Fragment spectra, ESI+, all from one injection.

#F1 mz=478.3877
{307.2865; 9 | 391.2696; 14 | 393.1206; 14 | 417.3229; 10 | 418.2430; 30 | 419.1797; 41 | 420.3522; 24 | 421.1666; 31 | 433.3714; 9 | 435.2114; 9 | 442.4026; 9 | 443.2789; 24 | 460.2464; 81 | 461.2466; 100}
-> Best ion formula, uncertain: C29H52NO4+. This scan alone may not settle the call. RT 1746 s.

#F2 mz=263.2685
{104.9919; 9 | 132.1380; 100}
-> Best ion formula, uncertain: C14H35N2O2+. (p = 0.74). RT 1817 s.

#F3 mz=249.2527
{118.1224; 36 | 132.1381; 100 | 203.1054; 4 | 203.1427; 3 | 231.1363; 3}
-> Fragments with one fitting formula: 132.1381 C7H18NO+, 118.1224 C6H16NO+. RT 1802 s.

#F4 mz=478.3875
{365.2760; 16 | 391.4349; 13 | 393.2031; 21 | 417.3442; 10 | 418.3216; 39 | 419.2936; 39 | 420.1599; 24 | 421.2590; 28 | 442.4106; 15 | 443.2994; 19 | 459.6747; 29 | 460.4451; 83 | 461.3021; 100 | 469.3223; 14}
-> Best ion formula, uncertain: C29H52NO4+. This scan alone may not settle the call. RT 1796 s.

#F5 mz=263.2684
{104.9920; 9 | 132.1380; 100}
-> Best ion formula, uncertain: C14H35N2O2+. (p = 0.74). RT 1798 s.

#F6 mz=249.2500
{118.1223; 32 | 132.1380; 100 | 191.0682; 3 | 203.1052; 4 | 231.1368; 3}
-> No annotation. RT 1786 s.

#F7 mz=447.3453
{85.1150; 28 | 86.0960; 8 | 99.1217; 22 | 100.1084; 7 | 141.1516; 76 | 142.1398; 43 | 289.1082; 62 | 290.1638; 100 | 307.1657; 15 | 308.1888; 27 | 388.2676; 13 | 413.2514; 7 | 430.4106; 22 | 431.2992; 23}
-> Best ion formula, uncertain: C28H47O4+. This scan alone may not settle the call. Some main peaks are unassigned, so the spectrum may be mixed. RT 1750 s.

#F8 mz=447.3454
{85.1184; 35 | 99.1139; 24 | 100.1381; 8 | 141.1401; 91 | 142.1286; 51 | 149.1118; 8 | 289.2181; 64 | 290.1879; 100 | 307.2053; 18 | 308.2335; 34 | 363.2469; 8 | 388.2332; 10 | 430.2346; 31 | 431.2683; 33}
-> Best ion formula, uncertain: C28H47O4+. This scan alone may not settle the call. RT 1790 s.

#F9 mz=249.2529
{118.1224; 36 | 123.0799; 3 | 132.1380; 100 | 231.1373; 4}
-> Fragments with one fitting formula: 132.1380 C7H18NO+, 118.1224 C6H16NO+. RT 1744 s.

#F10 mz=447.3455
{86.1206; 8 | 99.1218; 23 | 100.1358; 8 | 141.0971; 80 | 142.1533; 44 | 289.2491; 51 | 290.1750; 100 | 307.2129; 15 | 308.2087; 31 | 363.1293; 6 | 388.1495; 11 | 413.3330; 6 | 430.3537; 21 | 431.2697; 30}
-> Best ion formula, uncertain: C28H47O4+. This scan alone may not settle the call. Some main peaks are unassigned, so the spectrum may be mixed. RT 1809 s.

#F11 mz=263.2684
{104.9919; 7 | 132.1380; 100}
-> Best ion formula, uncertain: C14H35N2O2+. (p = 0.74). RT 1787 s.

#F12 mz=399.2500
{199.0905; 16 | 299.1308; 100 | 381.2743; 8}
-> Composition C18H40O7P+; not identified further. This scan alone may not settle the call. Some main peaks are unassigned, so the spectrum may be mixed. RT 1815 s.

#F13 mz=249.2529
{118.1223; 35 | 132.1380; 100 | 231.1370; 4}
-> Fragments with one fitting formula: 132.1380 C7H18NO+, 118.1223 C6H16NO+. RT 1793 s.

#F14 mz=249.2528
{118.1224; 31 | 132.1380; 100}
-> Fragments with one fitting formula: 132.1380 C7H18NO+, 118.1224 C6H16NO+. RT 1735 s.

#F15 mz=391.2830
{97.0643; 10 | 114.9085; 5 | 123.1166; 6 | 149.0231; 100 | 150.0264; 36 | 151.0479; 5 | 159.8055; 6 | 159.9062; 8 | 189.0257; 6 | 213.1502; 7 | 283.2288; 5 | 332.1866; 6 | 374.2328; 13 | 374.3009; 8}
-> Assigned ions: 149.0231 C8H5O3+, 97.0643 C6H9O+. [M+H]+ of C24H38O4; a weak lead is Dioctyl Phthalate, CCCCCCCCOC(=O)c1ccccc1C(=O)OCCCCCCCC or something close to it. Likely class: Benzene and substituted derivatives. (p = 0.60). RT 1794 s.

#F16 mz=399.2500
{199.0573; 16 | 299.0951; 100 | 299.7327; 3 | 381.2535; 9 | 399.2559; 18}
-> Composition C18H40O7P+; not identified further. This scan alone may not settle the call. Some main peaks are unassigned, so the spectrum may be mixed. RT 1776 s.

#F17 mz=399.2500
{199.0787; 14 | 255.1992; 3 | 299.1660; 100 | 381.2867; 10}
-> Composition C18H40O7P+; not identified further. This scan alone may not settle the call. Some main peaks are unassigned, so the spectrum may be mixed. RT 1785 s.

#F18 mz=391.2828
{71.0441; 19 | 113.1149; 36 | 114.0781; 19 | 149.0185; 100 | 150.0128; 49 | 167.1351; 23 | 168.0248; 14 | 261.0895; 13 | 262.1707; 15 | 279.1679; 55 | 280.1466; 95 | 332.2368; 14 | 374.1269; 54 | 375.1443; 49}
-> Best ion formula, uncertain: C24H39O4+. Some main peaks are unassigned, so the spectrum may be mixed. RT 1804 s.

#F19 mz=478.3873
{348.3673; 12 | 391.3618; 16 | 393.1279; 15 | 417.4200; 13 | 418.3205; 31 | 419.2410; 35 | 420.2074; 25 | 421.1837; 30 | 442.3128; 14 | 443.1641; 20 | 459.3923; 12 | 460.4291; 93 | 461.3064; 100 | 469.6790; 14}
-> Best ion formula, uncertain: C29H52NO4+. This scan alone may not settle the call. RT 1737 s.

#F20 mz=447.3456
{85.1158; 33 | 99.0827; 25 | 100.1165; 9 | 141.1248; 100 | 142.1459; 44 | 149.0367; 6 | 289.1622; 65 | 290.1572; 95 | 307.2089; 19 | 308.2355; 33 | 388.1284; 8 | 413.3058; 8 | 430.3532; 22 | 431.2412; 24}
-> Best ion formula, uncertain: C28H47O4+. Some main peaks are unassigned, so the spectrum may be mixed. RT 1762 s.

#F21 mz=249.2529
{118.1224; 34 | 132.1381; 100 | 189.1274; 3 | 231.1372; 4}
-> Fragments with one fitting formula: 132.1381 C7H18NO+, 118.1224 C6H16NO+. RT 1812 s.

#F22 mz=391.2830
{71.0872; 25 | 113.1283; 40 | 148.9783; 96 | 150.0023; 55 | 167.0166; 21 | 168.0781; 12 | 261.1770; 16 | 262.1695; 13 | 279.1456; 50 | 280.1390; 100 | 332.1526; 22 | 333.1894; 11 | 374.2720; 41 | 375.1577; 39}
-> Best ion formula, uncertain: C24H39O4+. Some main peaks are unassigned, so the spectrum may be mixed. RT 1795 s.

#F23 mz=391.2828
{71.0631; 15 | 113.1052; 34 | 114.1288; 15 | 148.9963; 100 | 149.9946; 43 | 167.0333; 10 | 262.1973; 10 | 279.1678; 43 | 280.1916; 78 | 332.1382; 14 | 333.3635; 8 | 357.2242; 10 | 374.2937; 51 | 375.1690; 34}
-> Best ion formula, uncertain: C24H39O4+. This scan alone may not settle the call. Some main peaks are unassigned, so the spectrum may be mixed. RT 1757 s.

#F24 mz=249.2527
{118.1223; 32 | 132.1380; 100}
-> Fragments with one fitting formula: 132.1380 C7H18NO+, 118.1223 C6H16NO+. RT 1754 s.

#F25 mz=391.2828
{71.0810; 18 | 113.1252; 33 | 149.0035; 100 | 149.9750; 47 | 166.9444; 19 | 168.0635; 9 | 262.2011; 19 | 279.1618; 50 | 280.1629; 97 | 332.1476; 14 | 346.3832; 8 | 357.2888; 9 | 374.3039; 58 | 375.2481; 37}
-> Best ion formula, uncertain: C24H39O4+. Some main peaks are unassigned, so the spectrum may be mixed. RT 1784 s.

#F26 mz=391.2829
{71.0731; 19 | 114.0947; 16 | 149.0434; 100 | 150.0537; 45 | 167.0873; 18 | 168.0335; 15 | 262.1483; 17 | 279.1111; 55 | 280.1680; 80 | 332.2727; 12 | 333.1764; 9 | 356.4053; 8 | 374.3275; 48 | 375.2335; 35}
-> Composition C24H39O4+; not identified further. This scan alone may not settle the call. Some main peaks are unassigned, so the spectrum may be mixed. RT 1814 s.

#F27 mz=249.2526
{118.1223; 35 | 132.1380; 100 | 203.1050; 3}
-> Fragments with one fitting formula: 132.1380 C7H18NO+, 118.1223 C6H16NO+. RT 1773 s.

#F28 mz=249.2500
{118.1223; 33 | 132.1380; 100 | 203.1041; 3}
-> No confident match or formula. RT 1764 s.

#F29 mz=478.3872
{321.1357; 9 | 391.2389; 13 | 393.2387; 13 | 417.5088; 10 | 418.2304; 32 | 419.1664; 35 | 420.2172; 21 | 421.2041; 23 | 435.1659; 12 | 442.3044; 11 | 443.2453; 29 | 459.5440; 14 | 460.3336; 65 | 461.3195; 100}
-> Best ion formula, uncertain: C29H52NO4+. This scan alone may not settle the call. RT 1756 s.

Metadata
Instrument: LTQ Velos ETD
Method: LC-MS/MS lipidomics, positive mode
Run type: blank
Study: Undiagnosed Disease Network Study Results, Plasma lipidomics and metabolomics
